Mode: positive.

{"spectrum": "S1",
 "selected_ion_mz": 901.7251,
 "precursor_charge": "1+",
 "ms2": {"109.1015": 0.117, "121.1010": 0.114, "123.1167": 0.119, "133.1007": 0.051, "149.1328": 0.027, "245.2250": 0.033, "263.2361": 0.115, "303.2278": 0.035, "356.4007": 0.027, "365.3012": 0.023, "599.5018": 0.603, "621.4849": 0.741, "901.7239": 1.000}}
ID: Small ions: 133.1007 C10H13+, 123.1167 C9H15+, 109.1015 C8H13+. Eluted at 677 s.

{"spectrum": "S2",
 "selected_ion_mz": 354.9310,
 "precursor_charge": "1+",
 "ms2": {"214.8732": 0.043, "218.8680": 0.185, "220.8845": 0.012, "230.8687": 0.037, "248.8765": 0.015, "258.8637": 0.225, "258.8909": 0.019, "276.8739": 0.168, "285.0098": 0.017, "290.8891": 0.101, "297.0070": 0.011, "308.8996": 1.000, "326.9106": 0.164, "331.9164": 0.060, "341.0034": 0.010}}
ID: Likely inorganic or metal-containing ion. Confidence 0.80. Eluted at 693 s.

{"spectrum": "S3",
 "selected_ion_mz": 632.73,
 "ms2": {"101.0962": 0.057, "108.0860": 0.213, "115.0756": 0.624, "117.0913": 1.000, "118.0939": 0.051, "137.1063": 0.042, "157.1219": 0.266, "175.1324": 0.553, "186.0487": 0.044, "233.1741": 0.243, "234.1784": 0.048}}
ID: Small ions: 117.0913 C6H13O2+, 115.0756 C6H11O2+, 101.0962 C6H13O+. Eluted at 636 s.

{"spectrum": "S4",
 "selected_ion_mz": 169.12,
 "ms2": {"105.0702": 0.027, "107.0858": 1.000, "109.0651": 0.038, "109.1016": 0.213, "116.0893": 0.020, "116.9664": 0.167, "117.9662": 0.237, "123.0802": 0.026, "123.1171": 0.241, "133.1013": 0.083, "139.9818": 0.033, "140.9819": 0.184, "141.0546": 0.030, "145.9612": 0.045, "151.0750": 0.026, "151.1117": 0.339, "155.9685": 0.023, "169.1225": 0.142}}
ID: No confident match or formula. Eluted at 720 s.

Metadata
The study covers: Homo sapiens, Felis catus
MS platform: qExactive
Extract: 70% methanol swab extract
Method: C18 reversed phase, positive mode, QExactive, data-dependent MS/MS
Project: Fermentation Festival Samples GNPS
